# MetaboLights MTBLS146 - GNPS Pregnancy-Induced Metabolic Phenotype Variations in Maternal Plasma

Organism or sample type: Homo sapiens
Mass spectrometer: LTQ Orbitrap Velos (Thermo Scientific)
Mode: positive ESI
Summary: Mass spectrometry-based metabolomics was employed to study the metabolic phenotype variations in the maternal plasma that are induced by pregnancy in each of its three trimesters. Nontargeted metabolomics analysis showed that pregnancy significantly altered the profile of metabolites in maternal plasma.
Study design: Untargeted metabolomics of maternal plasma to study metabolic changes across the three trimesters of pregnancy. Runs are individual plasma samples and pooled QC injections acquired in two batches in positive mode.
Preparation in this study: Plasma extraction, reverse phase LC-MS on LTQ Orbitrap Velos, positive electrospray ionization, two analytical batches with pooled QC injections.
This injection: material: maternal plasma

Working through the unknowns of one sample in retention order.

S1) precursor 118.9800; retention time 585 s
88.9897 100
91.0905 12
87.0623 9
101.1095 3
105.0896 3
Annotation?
Likely inorganic or metal-containing ion. A better scan would help confirm this.

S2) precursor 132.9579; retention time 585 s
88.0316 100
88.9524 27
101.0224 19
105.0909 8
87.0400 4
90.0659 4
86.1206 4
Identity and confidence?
Likely inorganic or metal-containing ion. A better scan would help confirm this.

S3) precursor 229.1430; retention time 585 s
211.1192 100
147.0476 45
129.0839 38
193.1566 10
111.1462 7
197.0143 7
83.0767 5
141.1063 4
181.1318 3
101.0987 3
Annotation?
Best ion formula, uncertain: C12H21O4+. A better scan would help confirm this. Some main peaks are unassigned, so the spectrum may be mixed.

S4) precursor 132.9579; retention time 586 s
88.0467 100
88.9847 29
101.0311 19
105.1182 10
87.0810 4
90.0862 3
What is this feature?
Likely inorganic or metal-containing ion. A better scan would help confirm this.

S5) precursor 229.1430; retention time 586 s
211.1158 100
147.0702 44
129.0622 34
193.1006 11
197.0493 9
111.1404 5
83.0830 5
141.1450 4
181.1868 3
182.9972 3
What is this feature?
Best ion formula, uncertain: C12H21O4+. A better scan would help confirm this. Some main peaks are unassigned, so the spectrum may be mixed.

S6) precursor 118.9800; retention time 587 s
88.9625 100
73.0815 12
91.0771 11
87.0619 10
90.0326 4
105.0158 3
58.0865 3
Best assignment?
Likely inorganic or metal-containing ion. A better scan would help confirm this.

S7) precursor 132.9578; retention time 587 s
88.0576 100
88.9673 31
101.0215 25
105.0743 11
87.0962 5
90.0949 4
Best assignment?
Likely inorganic or metal-containing ion. A better scan would help confirm this.

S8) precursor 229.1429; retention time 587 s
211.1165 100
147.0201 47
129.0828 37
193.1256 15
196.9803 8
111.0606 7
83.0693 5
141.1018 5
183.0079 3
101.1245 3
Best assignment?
Best ion formula, uncertain: C12H21O4+. A better scan would help confirm this. Some main peaks are unassigned, so the spectrum may be mixed.

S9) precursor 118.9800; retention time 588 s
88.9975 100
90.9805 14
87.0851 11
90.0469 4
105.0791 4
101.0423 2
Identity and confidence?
Likely inorganic or metal-containing ion. A better scan would help confirm this.

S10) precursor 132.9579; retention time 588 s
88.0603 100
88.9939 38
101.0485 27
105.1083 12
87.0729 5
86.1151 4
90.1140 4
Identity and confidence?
Likely inorganic or metal-containing ion. A better scan would help confirm this.

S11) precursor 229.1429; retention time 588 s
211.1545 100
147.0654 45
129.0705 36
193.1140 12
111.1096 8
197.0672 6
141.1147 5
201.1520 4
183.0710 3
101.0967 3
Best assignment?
Composition C12H21O4+; not identified further. A better scan would help confirm this. Some main peaks are unassigned, so the spectrum may be mixed.

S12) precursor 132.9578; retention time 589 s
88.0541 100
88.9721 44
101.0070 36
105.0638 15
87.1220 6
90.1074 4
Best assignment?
Likely inorganic or metal-containing ion. A better scan would help confirm this.

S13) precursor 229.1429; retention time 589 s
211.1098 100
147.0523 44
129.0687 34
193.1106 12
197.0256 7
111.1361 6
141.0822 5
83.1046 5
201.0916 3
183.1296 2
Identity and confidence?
Best ion formula, uncertain: C12H21O4+. A better scan would help confirm this. Some main peaks are unassigned, so the spectrum may be mixed.

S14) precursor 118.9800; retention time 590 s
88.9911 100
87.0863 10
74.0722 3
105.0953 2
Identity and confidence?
Likely inorganic or metal-containing ion. A better scan would help confirm this.

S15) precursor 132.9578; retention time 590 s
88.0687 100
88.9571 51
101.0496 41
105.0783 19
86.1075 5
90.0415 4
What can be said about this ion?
Likely inorganic or metal-containing ion. A better scan would help confirm this.
